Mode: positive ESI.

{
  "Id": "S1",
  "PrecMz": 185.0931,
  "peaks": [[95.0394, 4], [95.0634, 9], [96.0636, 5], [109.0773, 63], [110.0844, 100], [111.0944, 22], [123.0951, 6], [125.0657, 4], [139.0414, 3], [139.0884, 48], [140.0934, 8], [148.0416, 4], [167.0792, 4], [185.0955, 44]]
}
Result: Losses from the precursor: CH2O2 to 139.0884. Small ions: 109.0773 C6H9N2+. RT 0.3 min.

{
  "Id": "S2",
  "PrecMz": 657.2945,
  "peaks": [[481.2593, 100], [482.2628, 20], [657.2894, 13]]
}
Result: C26H50NaO17+; most likely C26H50O17 as [M+Na]+. No structure assigned. Estimated probability 0.83. RT 2.9 min.
Possible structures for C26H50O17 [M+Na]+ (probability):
O=C(O)C1OC(OCCOCCOCCOCCOCCOCCOCCOCCOCCOCCO)C(O)C(O)C1O (in silico) 0.15
other 0.85

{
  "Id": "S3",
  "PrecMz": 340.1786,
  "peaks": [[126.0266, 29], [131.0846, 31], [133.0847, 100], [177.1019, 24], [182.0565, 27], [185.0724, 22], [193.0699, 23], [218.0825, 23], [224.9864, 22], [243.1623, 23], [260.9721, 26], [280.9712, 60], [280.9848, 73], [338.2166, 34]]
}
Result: Best ion formula, uncertain: C14H30NO6S+. This scan alone may not settle the call. Some main peaks are unassigned, so the spectrum may be mixed. RT 3.4 min.

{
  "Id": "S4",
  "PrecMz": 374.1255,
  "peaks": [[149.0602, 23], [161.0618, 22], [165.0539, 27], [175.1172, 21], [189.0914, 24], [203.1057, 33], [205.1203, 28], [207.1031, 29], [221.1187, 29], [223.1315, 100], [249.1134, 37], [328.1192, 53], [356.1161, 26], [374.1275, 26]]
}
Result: Best ion formula, uncertain: C16H24NO7S+. This scan alone may not settle the call. Estimated probability 0.74. RT 3.5 min.

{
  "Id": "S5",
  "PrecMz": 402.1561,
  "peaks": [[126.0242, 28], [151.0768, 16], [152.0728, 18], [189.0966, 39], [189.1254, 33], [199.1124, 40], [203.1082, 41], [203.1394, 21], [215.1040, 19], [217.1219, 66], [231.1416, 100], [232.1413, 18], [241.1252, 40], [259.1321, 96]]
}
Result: C18H28NO7S+; most likely C18H27NO7S as [M+H]+. No structure assigned. This scan alone may not settle the call. Estimated probability 0.88. RT 3.6 min.

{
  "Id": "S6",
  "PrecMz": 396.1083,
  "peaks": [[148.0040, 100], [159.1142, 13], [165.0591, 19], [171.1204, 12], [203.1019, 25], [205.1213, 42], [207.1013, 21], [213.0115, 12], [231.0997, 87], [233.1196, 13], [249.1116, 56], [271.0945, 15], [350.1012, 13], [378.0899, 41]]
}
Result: Best ion formula, uncertain: C16H23NNaO7S+. Another ion of the same compound would help confirm this. Estimated probability 0.68. RT 3.6 min.

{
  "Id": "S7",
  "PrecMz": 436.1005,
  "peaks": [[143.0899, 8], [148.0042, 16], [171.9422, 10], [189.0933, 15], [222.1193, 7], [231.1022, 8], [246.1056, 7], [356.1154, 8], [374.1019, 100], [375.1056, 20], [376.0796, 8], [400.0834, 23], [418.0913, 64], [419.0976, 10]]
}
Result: Candidate ion formulas, none certain: C15H22N3O10S+ 0.23. Losses from the precursor: H2O to 418.0913. RT 3.6 min.

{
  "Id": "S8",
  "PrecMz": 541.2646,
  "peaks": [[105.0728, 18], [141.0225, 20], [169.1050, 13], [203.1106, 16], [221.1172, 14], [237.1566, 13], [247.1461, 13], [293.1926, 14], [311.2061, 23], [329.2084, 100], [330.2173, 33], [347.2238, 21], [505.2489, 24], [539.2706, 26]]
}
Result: Fragments: 329.2084 C21H29O3+, 311.2061 C14H31O7+. Best ion formula, uncertain: C27H41O11+. Estimated probability 0.77. RT 3.7 min.
Possible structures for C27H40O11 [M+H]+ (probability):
Tetrahydroaldosterone-3-glucuronide, CC12CCC(OC3OC(C(=O)O)C(O)C(O)C3O)CC1CCC1C2C2CC3(C(O)O2)C(C(=O)CO)CCC13 0.39
CC12CCC(OC3OC(C(=O)O)C(O)C(O)C3O)CC1CCC1C2C(=O)CC2(C)C1CCC2(O)C(=O)CO 0.14
CC12CCC(O)CC1CCC1C2C(=O)CC2(C)C1CCC2(O)C(=O)COC1OC(C(=O)O)C(O)C(O)C1O 0.04
other 0.43

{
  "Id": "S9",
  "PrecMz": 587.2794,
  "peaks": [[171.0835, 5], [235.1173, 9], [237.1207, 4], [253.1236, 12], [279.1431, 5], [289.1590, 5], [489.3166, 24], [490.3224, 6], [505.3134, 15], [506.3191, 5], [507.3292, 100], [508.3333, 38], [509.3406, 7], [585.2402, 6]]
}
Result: Best ion formula, uncertain: C27H48NaO10S+. Another ion of the same compound would help confirm this. Estimated probability 0.72. RT 4.0 min.

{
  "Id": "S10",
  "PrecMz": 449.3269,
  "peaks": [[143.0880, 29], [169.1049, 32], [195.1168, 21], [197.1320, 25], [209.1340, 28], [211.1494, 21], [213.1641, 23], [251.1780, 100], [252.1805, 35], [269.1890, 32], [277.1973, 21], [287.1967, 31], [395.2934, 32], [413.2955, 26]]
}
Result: Fragments: 395.2934 C27H39O2+, 213.1641 C16H21+, 211.1494 C16H19+, 209.1340 C16H17+, 197.1320 C15H17+, 195.1168 C15H15+. Best ion formula, uncertain: C27H45O5+. Some main peaks are unassigned, so the spectrum may be mixed. RT 4.0 min.

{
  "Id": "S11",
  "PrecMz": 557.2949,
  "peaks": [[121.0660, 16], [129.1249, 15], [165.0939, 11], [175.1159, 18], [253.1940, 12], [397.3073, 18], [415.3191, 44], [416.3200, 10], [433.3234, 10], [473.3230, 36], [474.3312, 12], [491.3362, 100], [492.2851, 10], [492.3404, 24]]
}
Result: Best ion formula, uncertain: C27H48NaO8S+. What was isolated is the M+2 isotope of that ion. Estimated probability 0.70. RT 4.3 min.

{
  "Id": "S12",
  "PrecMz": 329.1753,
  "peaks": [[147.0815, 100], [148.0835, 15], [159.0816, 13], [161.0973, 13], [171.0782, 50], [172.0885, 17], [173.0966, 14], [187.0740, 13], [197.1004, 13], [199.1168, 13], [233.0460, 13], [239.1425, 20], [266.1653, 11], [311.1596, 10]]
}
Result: Peaks explained: 239.1425 C17H19O+, 173.0966 C12H13O+, 147.0815 C10H11O+. Best ion formula, uncertain: C20H25O4+. Estimated probability 0.84. RT 4.4 min.

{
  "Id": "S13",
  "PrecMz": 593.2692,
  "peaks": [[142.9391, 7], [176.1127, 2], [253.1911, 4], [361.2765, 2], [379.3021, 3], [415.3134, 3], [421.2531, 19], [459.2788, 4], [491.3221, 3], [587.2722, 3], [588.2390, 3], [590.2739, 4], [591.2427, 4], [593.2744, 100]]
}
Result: Best ion formula, uncertain: C32H42NaO9+. Another ion of the same compound would help confirm this. RT 4.5 min.

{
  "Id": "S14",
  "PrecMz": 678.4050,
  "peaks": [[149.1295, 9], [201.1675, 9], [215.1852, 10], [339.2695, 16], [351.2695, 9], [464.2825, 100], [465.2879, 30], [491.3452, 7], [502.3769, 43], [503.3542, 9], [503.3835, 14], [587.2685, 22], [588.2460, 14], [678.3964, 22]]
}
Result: Losses from the precursor: C6H8O6 to 502.3769. RT 4.5 min.

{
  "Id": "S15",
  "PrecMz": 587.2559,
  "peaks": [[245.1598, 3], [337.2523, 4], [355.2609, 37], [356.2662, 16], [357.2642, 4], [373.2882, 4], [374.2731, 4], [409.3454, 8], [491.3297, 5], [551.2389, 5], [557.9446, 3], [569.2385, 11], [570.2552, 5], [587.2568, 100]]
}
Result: Best ion formula, uncertain: C30H44KO9+. Another ion of the same compound would help confirm this. RT 4.6 min.

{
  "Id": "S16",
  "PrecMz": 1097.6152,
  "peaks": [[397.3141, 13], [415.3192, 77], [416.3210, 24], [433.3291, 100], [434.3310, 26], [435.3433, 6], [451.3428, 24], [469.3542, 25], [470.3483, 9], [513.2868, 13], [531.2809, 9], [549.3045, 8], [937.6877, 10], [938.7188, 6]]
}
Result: Assigned ions: 433.3291 C27H45O4+, 415.3192 C27H43O3+, 397.3141 C24H45O2S+. Best ion formula, uncertain: C54H97O18S2+. Estimated probability 0.69. RT 4.6 min.

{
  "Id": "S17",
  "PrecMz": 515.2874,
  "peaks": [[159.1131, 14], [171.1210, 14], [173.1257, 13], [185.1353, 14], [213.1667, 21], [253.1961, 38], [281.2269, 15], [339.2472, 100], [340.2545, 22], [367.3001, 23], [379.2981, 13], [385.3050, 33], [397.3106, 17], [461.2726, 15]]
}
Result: Not annotated. RT 4.6 min.

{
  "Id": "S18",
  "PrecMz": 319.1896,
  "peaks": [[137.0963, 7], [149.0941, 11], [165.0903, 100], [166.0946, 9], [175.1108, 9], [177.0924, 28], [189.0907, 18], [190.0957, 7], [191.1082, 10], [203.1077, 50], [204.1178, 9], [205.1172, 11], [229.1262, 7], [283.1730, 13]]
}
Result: The ion is C19H27O4+. This scan alone may not settle the call. Estimated probability 0.95. RT 4.9 min.

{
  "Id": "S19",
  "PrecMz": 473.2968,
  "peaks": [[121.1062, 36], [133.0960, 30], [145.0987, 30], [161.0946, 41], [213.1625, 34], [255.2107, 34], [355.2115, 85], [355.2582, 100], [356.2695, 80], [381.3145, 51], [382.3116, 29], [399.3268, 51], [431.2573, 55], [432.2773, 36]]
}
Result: Small ions: 133.0960 C5H13N2O2+. RT 4.9 min.

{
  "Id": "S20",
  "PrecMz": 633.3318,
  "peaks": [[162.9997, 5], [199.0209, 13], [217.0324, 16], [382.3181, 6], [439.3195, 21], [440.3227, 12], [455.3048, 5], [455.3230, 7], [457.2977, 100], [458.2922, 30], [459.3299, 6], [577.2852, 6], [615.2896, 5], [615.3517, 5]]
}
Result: Candidate ion formulas, none certain: C28H49N4O12+ 0.18. Losses from the precursor: C6H8O6 to 457.2977. RT 5.0 min.

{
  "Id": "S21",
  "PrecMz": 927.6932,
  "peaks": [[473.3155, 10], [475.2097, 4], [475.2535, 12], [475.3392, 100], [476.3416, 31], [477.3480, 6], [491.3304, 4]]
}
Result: Best ion formula, uncertain: C54H96NaO10+. Estimated probability 0.55. RT 5.0 min.

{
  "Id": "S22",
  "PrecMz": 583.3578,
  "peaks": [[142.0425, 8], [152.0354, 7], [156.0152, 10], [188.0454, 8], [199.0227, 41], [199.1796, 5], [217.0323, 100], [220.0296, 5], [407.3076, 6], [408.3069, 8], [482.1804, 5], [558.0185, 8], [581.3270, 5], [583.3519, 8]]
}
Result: Best ion formula, uncertain: C27H55N2O9S+. Another ion of the same compound would help confirm this. Estimated probability 0.55. RT 5.2 min.

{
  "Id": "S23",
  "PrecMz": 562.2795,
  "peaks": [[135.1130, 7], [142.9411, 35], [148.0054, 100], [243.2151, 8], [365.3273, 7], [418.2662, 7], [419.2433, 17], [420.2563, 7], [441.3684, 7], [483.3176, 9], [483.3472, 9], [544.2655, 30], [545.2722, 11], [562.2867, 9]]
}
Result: Main product ions: 148.0054 C4H6NO3S+, 142.9411 C2NaO4S+. Best ion formula, uncertain: C28H45NNaO7S+. Estimated probability 0.53. RT 5.6 min.

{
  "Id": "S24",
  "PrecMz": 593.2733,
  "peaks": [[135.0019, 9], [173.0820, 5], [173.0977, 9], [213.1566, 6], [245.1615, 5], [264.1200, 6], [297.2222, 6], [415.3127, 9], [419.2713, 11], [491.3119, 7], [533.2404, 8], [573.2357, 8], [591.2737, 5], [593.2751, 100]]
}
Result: Best ion formula, uncertain: C24H53KNaO8P2+. Another ion of the same compound would help confirm this. RT 5.9 min.

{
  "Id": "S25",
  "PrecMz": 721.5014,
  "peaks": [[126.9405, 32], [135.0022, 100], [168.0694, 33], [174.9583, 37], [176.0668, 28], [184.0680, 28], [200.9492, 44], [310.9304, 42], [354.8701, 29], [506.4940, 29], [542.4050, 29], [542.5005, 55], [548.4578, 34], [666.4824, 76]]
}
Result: Best ion formula, uncertain: C38H75KNaO8+. Another ion of the same compound would help confirm this. RT 7.1 min.

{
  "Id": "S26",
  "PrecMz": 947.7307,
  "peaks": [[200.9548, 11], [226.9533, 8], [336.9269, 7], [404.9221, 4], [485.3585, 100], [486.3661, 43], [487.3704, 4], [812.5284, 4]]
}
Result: Best ion formula, uncertain: C58H100NaO8+. Another ion of the same compound would help confirm this. Estimated probability 0.74. RT 8.9 min.

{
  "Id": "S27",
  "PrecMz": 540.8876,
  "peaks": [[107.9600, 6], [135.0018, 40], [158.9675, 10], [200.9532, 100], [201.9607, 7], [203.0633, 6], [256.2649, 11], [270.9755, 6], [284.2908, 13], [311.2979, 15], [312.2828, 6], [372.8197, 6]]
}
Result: Reads as inorganic or metal-containing ion. Estimated probability 0.80. RT 11.3 min.

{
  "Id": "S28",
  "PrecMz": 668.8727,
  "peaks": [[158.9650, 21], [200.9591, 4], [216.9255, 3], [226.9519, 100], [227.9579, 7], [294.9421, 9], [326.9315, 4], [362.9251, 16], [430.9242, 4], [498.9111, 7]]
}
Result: Reads as inorganic or metal-containing ion. Estimated probability 0.80. RT 12.0 min.

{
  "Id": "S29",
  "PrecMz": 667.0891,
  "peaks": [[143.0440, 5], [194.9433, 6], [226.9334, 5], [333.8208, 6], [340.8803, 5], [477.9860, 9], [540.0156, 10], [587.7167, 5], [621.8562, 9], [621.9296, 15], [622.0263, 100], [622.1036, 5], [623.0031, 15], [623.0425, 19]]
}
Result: Candidate ion formulas, none certain: C19H25N8O15P2+ 0.14. Small ions: 143.0440 C5H7N2O3+. RT 12.4 min.

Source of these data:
Source given for the study: animalia
MS platform: maXis
Preparation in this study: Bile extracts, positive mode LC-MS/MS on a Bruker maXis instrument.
Material: bile
Method: positive mode LC-MS/MS, maXis
Project: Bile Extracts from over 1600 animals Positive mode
Tags: Bile Acids, Animals, Bile Salts
